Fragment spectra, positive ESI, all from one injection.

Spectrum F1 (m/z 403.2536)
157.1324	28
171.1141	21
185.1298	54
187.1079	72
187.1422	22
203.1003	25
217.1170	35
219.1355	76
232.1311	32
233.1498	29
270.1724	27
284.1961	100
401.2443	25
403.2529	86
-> Likely formula C18H34N4O6 ([M+H]+, ion C18H35N4O6+). A better scan would help confirm this. tR 109 s.
Peaks:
- 403.2529: precursor
- 284.1961: C14H26N3O3+
- 233.1498: C10H21N2O4+
- 232.1311: C9H18N3O4+
- 217.1170: C9H17N2O4+
- 203.1003: C8H15N2O4+
- 187.1422: C9H19N2O2+
- 187.1079: C8H15N2O3+
- 185.1298: C9H17N2O2+
- 171.1141: C8H15N2O2+
- 157.1324: C8H17N2O+

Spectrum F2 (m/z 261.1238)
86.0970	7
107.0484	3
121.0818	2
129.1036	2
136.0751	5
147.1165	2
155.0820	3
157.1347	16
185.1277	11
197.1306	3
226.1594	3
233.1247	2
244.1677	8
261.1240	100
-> Ion formula C14H17N2O3+; adduct and structure open. tR 110 s.

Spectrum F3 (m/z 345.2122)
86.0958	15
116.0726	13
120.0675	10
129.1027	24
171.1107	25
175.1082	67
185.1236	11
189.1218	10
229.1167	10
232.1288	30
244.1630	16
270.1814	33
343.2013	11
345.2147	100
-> Losses from the precursor: C2H5NO2 to 270.1814. Fragments with one fitting formula: 86.0958 C5H12N+. No formula scored well. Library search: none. tR 113 s.

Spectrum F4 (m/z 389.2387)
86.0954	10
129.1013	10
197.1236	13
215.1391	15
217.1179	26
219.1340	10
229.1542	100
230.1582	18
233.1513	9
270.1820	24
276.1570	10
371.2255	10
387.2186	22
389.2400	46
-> Likely formula C17H32N4O6 ([M+H]+, ion C17H33N4O6+). tR 119 s.
Peaks:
- 389.2400: precursor
- 371.2255: C17H31N4O5+ (H2O lost)
- 270.1820: C13H24N3O3+
- 229.1542: C11H21N2O3+
- 219.1340: C9H19N2O4+
- 217.1179: C9H17N2O4+
- 215.1391: C10H19N2O3+
- 197.1236: C5H17N4O4+
- 129.1013: C6H13N2O+
- 86.0954: C5H12N+

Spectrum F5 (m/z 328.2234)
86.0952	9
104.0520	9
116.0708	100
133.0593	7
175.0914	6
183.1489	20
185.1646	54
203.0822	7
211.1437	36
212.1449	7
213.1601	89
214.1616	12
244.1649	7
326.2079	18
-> Tentatively Ile-Val-Pro, CCC(C)C(N)C(=O)NC(C(=O)N1CCCC1C(=O)O)C(C)C or a related isomer (C16H29N3O4, [M+H]+). tR 125 s.
Structure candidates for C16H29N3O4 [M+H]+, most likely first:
- 7% Ile-Val-Pro, CCC(C)C(N)C(=O)NC(C(=O)N1CCCC1C(=O)O)C(C)C
- 6% Val-Leu-Pro, CC(C)CC(NC(=O)C(N)C(C)C)C(=O)N1CCCC1C(=O)O
- 6% Leu-Val-Pro, CC(C)CC(N)C(=O)NC(C(=O)N1CCCC1C(=O)O)C(C)C
- 6% Val-Ile-Pro, CCC(C)C(NC(=O)C(N)C(C)C)C(=O)N1CCCC1C(=O)O
- 75% something else
Peaks:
- 244.1649: C11H22N3O3+ (C5H8O lost)
- 213.1601: C11H21N2O2+
- 211.1437: C11H19N2O2+
- 185.1646: C10H21N2O+
- 183.1489: C10H19N2O+
- 133.0593: C4H9N2O3+
- 116.0708: C5H10NO2+
- 86.0952: C5H12N+

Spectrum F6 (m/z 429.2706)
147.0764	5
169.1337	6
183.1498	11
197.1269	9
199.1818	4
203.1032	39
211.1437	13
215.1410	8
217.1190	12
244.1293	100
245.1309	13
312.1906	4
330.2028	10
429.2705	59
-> Tentative composition C20H37N4O6+. tR 125 s.
Peaks:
- 429.2705: precursor
- 330.2028: C15H28N3O5+ (C5H9NO lost)
- 312.1906: C15H26N3O4+
- 244.1293: C10H18N3O4+
- 217.1190: C9H17N2O4+
- 211.1437: C11H19N2O2+
- 203.1032: C8H15N2O4+
- 199.1818: C11H23N2O+
- 197.1269: C10H17N2O2+
- 183.1498: C10H19N2O+
- 169.1337: C9H17N2O+
- 147.0764: C5H11N2O3+

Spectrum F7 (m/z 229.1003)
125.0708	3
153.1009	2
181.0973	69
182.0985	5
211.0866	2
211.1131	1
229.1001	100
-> Tentatively cyclo(methionylpropyl), CSCCC1NC(=O)C2CCCN2C1=O or a related isomer (C10H16N2O2S, [M+H]+). tR 128 s.
Structure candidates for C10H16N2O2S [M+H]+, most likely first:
- 58% cyclo(methionylpropyl), CSCCC1NC(=O)C2CCCN2C1=O
- 42% something else
Peaks:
- 229.1001: precursor
- 181.0973: C9H13N2O2+ (CH4S lost)

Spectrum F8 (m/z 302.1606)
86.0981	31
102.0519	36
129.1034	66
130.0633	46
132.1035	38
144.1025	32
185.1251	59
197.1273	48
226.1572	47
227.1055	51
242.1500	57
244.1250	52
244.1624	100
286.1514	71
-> Fragments with one fitting formula: 132.1035 C6H14NO2+, 86.0981 C5H12N+. No formula scored well. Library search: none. tR 132 s.

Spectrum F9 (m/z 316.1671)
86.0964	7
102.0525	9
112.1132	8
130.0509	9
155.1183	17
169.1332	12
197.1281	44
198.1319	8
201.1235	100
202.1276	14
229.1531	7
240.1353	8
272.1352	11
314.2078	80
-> Fragments with one fitting formula: 112.1132 C7H14N+, 86.0964 C5H12N+. No formula scored well. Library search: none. tR 136 s.

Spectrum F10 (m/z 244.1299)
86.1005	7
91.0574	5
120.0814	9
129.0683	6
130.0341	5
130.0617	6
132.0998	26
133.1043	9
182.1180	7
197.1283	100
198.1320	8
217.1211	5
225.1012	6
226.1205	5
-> Tentative composition C10H18N3O4+. tR 137 s.

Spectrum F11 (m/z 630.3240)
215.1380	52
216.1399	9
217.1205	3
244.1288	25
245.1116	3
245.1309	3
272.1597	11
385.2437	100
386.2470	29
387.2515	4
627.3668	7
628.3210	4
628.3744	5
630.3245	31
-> Likely formula C30H43N7O8 ([M+H]+, ion C30H44N7O8+). tR 139 s.
Peaks:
- 630.3245: precursor
- 215.1380: C10H19N2O3+

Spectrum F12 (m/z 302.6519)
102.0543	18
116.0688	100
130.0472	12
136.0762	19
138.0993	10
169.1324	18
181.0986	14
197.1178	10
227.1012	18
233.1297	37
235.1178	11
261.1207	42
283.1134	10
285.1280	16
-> Fragments with one fitting formula: 102.0543 C4H8NO2+. No formula scored well. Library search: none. tR 144 s.

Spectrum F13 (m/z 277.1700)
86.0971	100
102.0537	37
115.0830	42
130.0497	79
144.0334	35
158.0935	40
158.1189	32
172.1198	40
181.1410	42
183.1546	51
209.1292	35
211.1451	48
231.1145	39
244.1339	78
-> Fragments with one fitting formula: 102.0537 C4H8NO2+, 86.0971 C5H12N+. No formula scored well. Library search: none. tR 145 s.

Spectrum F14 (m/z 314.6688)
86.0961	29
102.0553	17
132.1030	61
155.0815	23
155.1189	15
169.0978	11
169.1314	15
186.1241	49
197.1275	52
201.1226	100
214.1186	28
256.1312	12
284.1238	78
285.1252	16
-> Fragments with one fitting formula: 102.0553 C4H8NO2+, 86.0961 C5H12N+. No formula scored well. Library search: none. tR 146 s.

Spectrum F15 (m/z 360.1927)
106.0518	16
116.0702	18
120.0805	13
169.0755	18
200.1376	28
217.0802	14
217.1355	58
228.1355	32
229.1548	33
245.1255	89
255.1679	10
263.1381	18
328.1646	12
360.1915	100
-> Tentatively Pro-Phe-Pro, O=C(NC(Cc1ccccc1)C(=O)N1CCCC1C(=O)O)C1CCCN1 or a related isomer (C19H25N3O4, [M+H]+). A better scan would help confirm this. tR 147 s.
Structure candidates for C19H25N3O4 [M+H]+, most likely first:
- 61% Pro-Phe-Pro, O=C(NC(Cc1ccccc1)C(=O)N1CCCC1C(=O)O)C1CCCN1
- 6% Phe-Pro-Pro, NC(Cc1ccccc1)C(=O)N1CCCC1C(=O)N1CCCC1C(=O)O
- 33% something else
Peaks:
- 360.1915: precursor
- 328.1646: C18H22N3O3+ (CH4O lost)
- 263.1381: C14H19N2O3+ (C5H7NO lost)
- 255.1679: C13H23N2O3+
- 245.1255: C14H17N2O2+
- 229.1548: C11H21N2O3+
- 217.1355: C13H17N2O+
- 200.1376: C9H18N3O2+
- 169.0755: C11H9N2+
- 120.0805: C8H10N+
- 116.0702: C5H10NO2+

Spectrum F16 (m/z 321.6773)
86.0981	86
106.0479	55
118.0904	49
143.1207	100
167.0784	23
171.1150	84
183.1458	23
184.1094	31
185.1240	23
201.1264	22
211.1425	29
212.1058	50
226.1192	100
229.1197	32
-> Fragments with one fitting formula: 106.0479 C3H8NO3+, 86.0981 C5H12N+. No formula scored well. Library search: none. tR 151 s.

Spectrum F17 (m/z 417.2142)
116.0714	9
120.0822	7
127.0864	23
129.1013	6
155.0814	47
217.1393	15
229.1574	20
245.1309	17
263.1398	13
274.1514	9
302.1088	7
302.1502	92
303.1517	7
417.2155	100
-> Likely formula C21H28N4O5 ([M+H]+, ion C21H29N4O5+). tR 154 s.
Structure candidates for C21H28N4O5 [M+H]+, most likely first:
- 12% NCC(=O)N1CCCC1C(=O)NC(Cc1ccccc1)C(=O)N1CCCC1C(=O)O (in silico)
- 88% something else
Peaks:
- 417.2155: precursor
- 302.1502: C16H20N3O3+
- 229.1574: C16H21O+
- 155.0814: C7H11N2O2+
- 129.1013: C6H13N2O+
- 127.0864: C6H11N2O+
- 120.0822: C8H10N+
- 116.0714: C5H10NO2+

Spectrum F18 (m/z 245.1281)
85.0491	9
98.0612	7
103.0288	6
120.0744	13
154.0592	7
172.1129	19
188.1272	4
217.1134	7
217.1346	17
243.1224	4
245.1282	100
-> Tentative composition C14H17N2O2+. tR 165 s.
Structure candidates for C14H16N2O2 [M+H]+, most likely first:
- 12% Cc1ccc(C2C(=O)NC(=O)C3CCCN32)cc1
- 88% something else
Peaks:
- 245.1282: precursor
- 217.1346: C13H17N2O+ (CO lost)
- 172.1129: C12H14N+ (C2H3NO2 lost)
- 98.0612: C5H8NO+

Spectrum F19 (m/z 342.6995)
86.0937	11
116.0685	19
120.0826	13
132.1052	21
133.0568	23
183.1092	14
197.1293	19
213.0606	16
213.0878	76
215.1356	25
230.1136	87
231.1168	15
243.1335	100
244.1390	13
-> Fragments with one fitting formula: 116.0685 C5H10NO2+. No formula scored well. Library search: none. tR 166 s.

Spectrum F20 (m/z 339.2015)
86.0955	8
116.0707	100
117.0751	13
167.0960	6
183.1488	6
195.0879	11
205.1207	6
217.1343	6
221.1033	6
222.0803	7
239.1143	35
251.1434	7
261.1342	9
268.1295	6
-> Tentative composition C16H27N4O4+. tR 167 s.
Peaks:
- 268.1295: C12H18N3O4+ (C4H9N lost)
- 261.1342: C13H17N4O2+ (C3H10O2 lost)
- 239.1143: C10H15N4O3+
- 221.1033: C10H13N4O2+
- 217.1343: C13H17N2O+
- 195.0879: C8H11N4O2+
- 183.1488: C10H19N2O+
- 116.0707: C5H10NO2+
- 86.0955: C5H12N+

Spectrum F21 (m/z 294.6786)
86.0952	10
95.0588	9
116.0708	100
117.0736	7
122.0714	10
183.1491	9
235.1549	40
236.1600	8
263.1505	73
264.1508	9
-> Fragments with one fitting formula: 86.0952 C5H12N+. No formula scored well. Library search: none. tR 168 s.

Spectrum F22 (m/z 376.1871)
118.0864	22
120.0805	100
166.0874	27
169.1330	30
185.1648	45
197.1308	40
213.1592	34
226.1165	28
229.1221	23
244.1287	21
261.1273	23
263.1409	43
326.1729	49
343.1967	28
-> Likely formula C19H25N3O5 ([M+H]+, ion C19H26N3O5+). A better scan would help confirm this. tR 183 s.
Peaks:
- 326.1729: C15H24N3O5+ (C4H2 lost)
- 244.1287: C10H18N3O4+
- 229.1221: C15H17O2+
- 226.1165: C10H16N3O3+
- 213.1592: C11H21N2O2+
- 197.1308: C15H17+
- 185.1648: C10H21N2O+
- 169.1330: C9H17N2O+
- 166.0874: C9H12NO2+
- 120.0805: C8H10N+
- 118.0864: C5H12NO2+

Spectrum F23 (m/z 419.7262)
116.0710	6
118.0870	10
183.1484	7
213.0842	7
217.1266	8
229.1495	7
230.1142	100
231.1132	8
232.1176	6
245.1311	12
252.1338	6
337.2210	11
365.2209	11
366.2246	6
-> Fragments with one fitting formula: 118.0870 C5H12NO2+, 116.0710 C5H10NO2+. No formula scored well. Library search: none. tR 184 s.

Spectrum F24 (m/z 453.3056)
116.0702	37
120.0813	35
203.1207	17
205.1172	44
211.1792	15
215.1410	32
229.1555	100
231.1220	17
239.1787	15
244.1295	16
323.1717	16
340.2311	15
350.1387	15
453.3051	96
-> Tentative composition C23H41N4O5+. A better scan would help confirm this. tR 191 s.
Peaks:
- 453.3051: precursor
- 323.1717: C15H23N4O4+
- 244.1295: C10H18N3O4+
- 239.1787: C18H23+
- 229.1555: C11H21N2O3+
- 211.1792: C12H23N2O+
- 205.1172: C8H17N2O4+
- 120.0813: C8H10N+
- 116.0702: C5H10NO2+

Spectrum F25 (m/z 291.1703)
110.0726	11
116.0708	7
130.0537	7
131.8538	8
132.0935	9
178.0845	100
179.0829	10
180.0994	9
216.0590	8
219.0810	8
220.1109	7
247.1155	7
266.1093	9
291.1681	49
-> Fragments with one fitting formula: 116.0708 C5H10NO2+. Tentative formulas, best first: C16H23N2O3+ (score 0.41, explains 53%). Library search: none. tR 191 s.

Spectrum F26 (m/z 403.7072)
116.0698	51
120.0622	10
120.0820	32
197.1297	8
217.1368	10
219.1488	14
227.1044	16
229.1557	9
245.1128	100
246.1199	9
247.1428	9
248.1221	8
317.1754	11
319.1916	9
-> Fragments with one fitting formula: 116.0698 C5H10NO2+. No formula scored well. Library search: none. tR 192 s.

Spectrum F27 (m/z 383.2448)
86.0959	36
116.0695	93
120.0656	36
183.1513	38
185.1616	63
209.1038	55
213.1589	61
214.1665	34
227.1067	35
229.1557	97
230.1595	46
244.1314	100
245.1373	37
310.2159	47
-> Fragments with one fitting formula: 116.0695 C5H10NO2+, 86.0959 C5H12N+. No formula scored well. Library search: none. tR 192 s.

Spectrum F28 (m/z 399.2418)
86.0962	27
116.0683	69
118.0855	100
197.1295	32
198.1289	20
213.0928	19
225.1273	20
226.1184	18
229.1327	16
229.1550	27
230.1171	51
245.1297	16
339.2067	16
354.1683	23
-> Fragments with one fitting formula: 118.0855 C5H12NO2+, 86.0962 C5H12N+. No formula scored well. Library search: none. tR 194 s.

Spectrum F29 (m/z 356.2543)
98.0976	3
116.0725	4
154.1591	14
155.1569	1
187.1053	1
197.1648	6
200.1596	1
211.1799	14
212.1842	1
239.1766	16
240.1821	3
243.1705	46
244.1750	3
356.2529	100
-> Likely formula C18H33N3O4 ([M+H]+, ion C18H34N3O4+). Class: Carboxylic acids and derivatives. A better scan would help confirm this. tR 194 s.
Peaks:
- 356.2529: precursor
- 243.1705: C12H23N2O3+
- 239.1766: C13H23N2O2+
- 211.1799: C12H23N2O+
- 197.1648: C11H21N2O+
- 154.1591: C10H20N+
- 98.0976: C6H12N+

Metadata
Source: Staphylococcus epidermidis
Acquired on: maXis
Study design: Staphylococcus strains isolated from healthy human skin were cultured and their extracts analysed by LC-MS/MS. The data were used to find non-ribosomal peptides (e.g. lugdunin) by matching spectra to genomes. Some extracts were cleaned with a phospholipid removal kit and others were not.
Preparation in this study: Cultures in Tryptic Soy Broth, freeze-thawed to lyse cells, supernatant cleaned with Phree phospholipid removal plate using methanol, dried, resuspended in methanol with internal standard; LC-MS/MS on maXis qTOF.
Extract: methanol
Medium: Tryptic Soy Broth
Setting: healthy human skin isolate
Material: bacterial culture supernatant extract
Title: Staphylococcus healthy skin isolates
